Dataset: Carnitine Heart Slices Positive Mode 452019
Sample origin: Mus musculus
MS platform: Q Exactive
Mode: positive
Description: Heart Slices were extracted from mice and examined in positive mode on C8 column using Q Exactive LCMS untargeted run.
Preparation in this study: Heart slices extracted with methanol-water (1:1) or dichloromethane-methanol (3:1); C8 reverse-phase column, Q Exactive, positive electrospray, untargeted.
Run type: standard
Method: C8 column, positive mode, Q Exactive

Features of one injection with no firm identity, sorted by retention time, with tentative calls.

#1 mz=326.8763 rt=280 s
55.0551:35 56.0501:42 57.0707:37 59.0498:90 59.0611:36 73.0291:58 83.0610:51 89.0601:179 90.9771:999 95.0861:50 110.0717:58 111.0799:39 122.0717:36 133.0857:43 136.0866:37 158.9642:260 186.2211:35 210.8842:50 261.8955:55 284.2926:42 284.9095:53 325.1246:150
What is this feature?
By mass alone: 110.0717 C5H8N3+, 95.0861 C7H11+, 89.0601 C4H9O2+.

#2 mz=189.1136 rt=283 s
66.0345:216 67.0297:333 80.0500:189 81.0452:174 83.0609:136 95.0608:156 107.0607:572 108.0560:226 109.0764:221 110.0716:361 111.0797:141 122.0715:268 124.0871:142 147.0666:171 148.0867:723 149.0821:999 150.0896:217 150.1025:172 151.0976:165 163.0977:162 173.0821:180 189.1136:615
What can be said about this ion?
Composition C10H13N4+; not identified further. A better scan would help confirm this. (p = 0.90).
Peak formulas, by exact mass: 189.1136 = C10H13N4+ precursor; 173.0821 = C9H9N4+ (CH4 lost); 163.0977 = C8H11N4+ (C2H2 lost); 151.0976 = C7H11N4+ (C3H2 lost); 150.1025 = C8H12N3+ (C2HN lost); 149.0821 = C7H9N4+ (C3H4 lost); 148.0867 = C8H10N3+ (C2H3N lost); 147.0666 = C7H7N4+ (C3H6 lost); 124.0871 = C6H10N3+ (C4H3N lost); 122.0715 = C6H8N3+ (C4H5N lost); 110.0716 = C5H8N3+ (C5H5N lost); 109.0764 = C6H9N2+ (C4H4N2 lost); 108.0560 = C5H6N3+ (C5H7N lost); 107.0607 = C6H7N2+ (C4H6N2 lost); 95.0608 = C5H7N2+ (C5H6N2 lost); 83.0609 = C4H7N2+; 81.0452 = C4H5N2+; 80.0500 = C5H6N+; 67.0297 = C3H3N2+; 66.0345 = C4H4N+

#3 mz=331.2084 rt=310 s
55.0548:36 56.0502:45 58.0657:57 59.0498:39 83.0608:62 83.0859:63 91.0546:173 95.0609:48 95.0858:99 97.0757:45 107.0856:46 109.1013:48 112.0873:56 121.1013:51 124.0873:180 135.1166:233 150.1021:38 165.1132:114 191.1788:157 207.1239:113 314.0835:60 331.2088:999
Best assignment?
By mass alone: 165.1132 C8H13N4+, 135.1166 C10H15+, 124.0873 C6H10N3+, 121.1013 C9H13+, 112.0873 C5H10N3+, 109.1013 C8H13+, 107.0856 C8H11+, 97.0757 C5H9N2+, 95.0858 C7H11+, 95.0609 C5H7N2+, 91.0546 C7H7+, 83.0859 C6H11+, 83.0608 C4H7N2+, 55.0548 C4H7+. Ranked ion formulas (unconfirmed): C13H27N6O4+, score 0.18.

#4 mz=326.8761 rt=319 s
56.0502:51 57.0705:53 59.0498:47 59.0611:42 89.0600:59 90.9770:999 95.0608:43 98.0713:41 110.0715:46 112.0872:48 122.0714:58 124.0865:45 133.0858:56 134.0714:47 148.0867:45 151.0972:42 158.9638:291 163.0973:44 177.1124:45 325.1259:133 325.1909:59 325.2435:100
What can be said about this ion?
Likely inorganic or metal-containing ion. A better scan would help confirm this. (p = 0.78)

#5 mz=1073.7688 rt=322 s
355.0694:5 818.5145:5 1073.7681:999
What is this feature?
Likely siloxane background ion. A better scan would help confirm this. (p = 0.93)

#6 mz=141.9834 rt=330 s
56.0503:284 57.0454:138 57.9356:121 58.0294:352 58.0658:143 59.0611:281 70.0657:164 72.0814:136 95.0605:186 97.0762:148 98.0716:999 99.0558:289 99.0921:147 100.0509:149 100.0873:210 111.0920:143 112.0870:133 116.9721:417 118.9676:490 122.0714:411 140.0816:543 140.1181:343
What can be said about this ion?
No confident match or formula.

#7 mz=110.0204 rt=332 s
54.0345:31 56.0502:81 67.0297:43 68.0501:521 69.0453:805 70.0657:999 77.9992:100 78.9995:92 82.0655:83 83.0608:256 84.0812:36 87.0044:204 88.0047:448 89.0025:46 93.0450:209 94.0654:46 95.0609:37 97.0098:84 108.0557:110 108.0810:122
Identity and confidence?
Unknown.

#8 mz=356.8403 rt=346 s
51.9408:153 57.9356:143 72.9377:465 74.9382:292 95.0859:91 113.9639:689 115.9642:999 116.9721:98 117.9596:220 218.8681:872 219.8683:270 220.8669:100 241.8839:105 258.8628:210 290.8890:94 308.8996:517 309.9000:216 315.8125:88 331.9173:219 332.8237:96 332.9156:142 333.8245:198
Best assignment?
Likely inorganic or metal-containing ion. (p = 0.65)
